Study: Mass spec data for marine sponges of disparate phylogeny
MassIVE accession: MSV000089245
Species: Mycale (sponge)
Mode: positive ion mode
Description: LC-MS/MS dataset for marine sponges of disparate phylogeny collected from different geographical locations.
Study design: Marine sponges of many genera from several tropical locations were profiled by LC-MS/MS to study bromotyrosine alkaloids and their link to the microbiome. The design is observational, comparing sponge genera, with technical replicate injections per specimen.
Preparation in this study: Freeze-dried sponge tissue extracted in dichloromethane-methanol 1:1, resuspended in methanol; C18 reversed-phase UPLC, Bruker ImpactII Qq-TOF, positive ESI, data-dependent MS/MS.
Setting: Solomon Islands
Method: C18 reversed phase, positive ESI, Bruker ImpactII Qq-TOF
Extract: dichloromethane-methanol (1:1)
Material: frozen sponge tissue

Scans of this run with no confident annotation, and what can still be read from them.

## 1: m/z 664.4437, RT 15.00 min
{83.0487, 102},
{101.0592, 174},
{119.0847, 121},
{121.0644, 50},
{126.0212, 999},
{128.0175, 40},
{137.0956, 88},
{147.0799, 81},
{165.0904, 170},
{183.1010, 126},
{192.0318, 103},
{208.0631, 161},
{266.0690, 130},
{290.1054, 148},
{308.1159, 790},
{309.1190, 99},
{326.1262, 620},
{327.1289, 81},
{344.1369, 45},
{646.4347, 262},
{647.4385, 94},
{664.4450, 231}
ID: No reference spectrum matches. Tentative formulas, best first: C34H66NO9S+ 0.13. Mass differences fit H2O to 646.4347.

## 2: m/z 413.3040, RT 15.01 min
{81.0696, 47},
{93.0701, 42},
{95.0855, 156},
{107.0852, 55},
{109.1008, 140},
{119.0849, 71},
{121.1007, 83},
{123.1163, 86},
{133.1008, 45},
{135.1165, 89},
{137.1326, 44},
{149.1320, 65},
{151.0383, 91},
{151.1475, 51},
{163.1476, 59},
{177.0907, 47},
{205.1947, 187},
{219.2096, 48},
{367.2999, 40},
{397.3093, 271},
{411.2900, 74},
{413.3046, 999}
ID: Composition C27H41O3+; not identified further. Confidence 1.00.

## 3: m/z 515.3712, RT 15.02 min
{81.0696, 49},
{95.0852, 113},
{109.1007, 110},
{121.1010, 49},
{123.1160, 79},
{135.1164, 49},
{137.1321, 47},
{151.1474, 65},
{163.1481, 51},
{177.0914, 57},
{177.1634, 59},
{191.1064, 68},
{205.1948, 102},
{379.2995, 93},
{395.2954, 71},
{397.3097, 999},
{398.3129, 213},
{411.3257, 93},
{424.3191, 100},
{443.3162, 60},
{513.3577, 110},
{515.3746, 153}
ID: Likely formula C32H50O5 ([M+H]+, ion C32H51O5+). Confidence 0.88.
Chance of each structure: CCC(O)CC(=O)OC1CC2C3(C)CCCC(C)(CC)C3CCC2(C)C2CCC3=C(C(=O)OC3C)C12C as [M+H]+ (0.11); CCC(O)CC(=O)OC1CC2C3(C)CCC4C(C)(CC)CCCC4(C)C3CC(O)C2(C)C(C=O)C1C(C)=O as [M+H-H2O]+ (0.06); CCC(O)CC(=O)OC1CC2C3(C)CCCC(C)(CC)C3CCC2(C)C2CC=C(C(C)=O)C(C=O)C12C as [M+H]+ (0.04); not listed (0.79)

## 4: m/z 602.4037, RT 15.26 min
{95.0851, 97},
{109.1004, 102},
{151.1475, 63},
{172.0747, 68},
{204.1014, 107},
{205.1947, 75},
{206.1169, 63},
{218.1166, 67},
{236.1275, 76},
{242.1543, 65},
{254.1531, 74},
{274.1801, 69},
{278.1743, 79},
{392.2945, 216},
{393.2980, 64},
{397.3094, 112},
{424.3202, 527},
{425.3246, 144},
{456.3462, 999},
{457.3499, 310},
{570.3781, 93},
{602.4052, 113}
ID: Ion formula probably C35H56NO7+. Confidence 0.65.

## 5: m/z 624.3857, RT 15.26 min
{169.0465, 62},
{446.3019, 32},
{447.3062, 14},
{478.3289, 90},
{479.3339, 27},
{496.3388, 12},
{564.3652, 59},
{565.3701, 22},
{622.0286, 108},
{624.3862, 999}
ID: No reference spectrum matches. Formula: undetermined. Mass differences fit C2H4O2 to 564.3652, C6H10O4 to 478.3289.

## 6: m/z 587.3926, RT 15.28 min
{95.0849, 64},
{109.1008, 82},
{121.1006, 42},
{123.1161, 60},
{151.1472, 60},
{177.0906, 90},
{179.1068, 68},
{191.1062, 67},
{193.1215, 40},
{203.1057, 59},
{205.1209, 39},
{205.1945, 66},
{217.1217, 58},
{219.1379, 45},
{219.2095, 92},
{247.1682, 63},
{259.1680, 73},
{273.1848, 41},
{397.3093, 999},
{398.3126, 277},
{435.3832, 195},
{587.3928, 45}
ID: Likely formula C35H54O7 ([M+H]+, ion C35H55O7+). Confidence 0.85.

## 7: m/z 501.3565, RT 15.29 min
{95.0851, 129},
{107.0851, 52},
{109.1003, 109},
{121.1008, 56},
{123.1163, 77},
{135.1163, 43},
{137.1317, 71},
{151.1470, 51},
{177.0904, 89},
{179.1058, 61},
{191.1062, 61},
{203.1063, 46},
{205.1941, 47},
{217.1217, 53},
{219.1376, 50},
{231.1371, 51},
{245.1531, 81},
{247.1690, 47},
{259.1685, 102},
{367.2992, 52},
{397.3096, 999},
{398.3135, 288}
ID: [M+H]+ of C31H48O5; a weak lead is CCC1(C)CCCC2(C)C1CCC1(C)C2CC(OC(=O)CC(C)O)C2(C)C3=C(CCC12)C(C)OC3=O or something close to it. Class: Prenol lipids. Confidence 0.52.
Chance of each structure for C31H48O5 [M+H]+: CCC1(C)CCCC2(C)C1CCC1(C)C2CC(OC(=O)CC(C)O)C2(C)C3=C(CCC12)C(C)OC3=O (0.23); not listed (0.77)

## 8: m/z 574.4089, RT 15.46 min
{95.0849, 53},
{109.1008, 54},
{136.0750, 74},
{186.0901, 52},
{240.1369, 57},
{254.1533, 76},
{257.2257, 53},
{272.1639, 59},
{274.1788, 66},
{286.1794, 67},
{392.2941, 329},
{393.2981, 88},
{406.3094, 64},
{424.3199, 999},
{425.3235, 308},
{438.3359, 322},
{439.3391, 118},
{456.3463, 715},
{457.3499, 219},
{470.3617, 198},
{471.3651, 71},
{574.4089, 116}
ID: Likely formula C34H55NO6 ([M+H]+, ion C34H56NO6+). Confidence 0.79.

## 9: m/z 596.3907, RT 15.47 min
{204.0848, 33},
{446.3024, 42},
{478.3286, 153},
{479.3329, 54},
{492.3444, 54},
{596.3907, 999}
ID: Likely formula C34H55NO6 ([M+Na]+, ion C34H55NNaO6+). Another ion of the same compound would help confirm this. Confidence 0.73.

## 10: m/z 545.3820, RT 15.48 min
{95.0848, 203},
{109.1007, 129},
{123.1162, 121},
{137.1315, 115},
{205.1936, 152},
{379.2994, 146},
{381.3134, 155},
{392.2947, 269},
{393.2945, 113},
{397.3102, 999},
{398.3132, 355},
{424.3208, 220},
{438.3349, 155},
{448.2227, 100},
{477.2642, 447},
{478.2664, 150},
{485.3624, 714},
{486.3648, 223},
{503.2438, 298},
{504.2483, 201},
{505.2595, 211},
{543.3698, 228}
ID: Ion formula probably C33H53O6+. Confidence 0.62.

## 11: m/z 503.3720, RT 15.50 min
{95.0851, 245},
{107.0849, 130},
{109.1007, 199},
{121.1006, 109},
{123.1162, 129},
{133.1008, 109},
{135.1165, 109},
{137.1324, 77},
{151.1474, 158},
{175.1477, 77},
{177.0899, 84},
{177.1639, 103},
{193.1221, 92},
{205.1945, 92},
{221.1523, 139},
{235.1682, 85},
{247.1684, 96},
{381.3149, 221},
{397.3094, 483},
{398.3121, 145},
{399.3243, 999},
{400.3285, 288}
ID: Ion formula probably C31H51O5+. Confidence 0.75.

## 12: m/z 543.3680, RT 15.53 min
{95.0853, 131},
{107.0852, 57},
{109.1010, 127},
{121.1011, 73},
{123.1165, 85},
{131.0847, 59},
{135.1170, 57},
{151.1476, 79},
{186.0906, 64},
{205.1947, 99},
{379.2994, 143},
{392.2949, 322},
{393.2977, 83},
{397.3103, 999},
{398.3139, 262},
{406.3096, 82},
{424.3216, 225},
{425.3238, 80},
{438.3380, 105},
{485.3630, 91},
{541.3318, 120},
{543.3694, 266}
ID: Likely formula C33H50O6 ([M+H]+, ion C33H51O6+). Confidence 0.80.

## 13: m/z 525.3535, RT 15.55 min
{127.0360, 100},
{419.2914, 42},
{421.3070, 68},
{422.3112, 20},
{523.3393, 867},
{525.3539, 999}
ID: Ion formula probably C33H49O5+. Another ion of the same compound would help confirm this.

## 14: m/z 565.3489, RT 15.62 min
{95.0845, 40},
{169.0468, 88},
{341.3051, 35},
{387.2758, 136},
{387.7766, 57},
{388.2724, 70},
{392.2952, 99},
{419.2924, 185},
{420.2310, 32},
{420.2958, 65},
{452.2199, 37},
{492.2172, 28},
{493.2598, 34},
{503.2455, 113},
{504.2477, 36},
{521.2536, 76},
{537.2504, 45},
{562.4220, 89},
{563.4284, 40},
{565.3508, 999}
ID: Composition C33H50NaO6+; not identified further. Another ion of the same compound would help confirm this.

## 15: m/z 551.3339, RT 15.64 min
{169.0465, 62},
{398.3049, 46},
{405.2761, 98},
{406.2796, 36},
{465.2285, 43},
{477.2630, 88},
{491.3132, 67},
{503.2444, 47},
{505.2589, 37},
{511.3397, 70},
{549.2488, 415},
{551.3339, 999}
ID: Likely formula C32H48O6 ([M+Na]+, ion C32H48NaO6+).

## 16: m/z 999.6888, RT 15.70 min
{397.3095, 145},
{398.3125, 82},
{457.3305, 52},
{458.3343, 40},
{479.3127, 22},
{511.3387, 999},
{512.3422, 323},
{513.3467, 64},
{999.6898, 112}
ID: Ion formula probably C60H96NaO10+. Confidence 0.79.

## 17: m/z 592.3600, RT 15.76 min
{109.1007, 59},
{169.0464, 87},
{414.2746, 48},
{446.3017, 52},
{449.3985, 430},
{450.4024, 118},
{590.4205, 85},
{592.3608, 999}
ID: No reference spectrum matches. Formula: undetermined. Mass differences fit C6H10O4 to 446.3017. By mass alone: 109.1007 C8H13+.

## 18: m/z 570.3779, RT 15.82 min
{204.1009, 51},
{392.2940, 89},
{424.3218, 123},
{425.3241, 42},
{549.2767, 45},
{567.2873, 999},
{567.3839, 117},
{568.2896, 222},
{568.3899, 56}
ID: Ion formula probably C32H53NNaO6+. Another ion of the same compound would help confirm this. Some main peaks are unassigned, so the spectrum may be mixed.

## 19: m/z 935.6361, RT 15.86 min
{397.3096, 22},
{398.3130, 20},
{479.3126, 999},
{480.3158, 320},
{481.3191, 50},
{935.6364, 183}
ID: Ion formula probably C58H88NaO8+. Confidence 0.74.

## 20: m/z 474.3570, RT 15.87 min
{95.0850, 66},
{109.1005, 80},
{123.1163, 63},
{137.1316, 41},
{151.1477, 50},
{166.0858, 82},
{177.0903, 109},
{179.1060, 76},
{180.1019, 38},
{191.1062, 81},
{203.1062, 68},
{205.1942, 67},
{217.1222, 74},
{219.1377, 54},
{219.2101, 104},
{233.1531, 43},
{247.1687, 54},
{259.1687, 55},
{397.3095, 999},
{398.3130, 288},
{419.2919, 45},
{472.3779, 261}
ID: [M+NH4]+ of C29H44O4; a weak lead is CCC1(C)CCCC2(C)C1CCC1(C)C2CC(OC(C)=O)C2(C)C3=C(CCC12)C(C)OC3=O or something close to it. Class: Prenol lipids. Confidence 0.50.
Chance of each structure for C29H44O4 [M+NH4]+: CCC1(C)CCCC2(C)C1CCC1(C)C2CC(OC(C)=O)C2(C)C3=C(CCC12)C(C)OC3=O (0.25); not listed (0.75)

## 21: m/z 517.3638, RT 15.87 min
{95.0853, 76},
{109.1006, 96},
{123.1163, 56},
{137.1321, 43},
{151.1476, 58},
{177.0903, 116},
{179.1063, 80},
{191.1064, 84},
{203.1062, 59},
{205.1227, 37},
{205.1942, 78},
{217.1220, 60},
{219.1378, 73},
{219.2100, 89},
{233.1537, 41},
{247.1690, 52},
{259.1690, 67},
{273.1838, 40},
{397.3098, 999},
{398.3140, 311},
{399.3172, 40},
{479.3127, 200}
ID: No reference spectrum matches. Tentative formulas, best first: C28H54O6P+ 0.32; C30H49N2O5+ 0.19. By mass alone: 109.1006 C8H13+, 95.0853 C7H11+.

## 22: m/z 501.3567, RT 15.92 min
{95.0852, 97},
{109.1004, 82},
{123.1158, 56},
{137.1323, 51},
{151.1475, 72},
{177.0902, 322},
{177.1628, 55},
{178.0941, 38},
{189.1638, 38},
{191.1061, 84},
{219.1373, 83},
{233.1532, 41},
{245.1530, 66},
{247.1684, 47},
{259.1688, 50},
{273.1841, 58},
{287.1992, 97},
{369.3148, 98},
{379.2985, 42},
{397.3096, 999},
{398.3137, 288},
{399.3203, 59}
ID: [M+H]+ of C31H48O5; a weak lead is CCC1(C)CCCC2(C)C1CCC1(C)C2CC(OC(=O)CC(C)O)C2(C)C3=C(CCC12)C(C)OC3=O or something close to it. Class: Prenol lipids. Confidence 0.52.
Chance of each structure for C31H48O5 [M+H]+: CCC1(C)CCCC2(C)C1CCC1(C)C2CC(OC(=O)CC(C)O)C2(C)C3=C(CCC12)C(C)OC3=O (0.24); not listed (0.76)
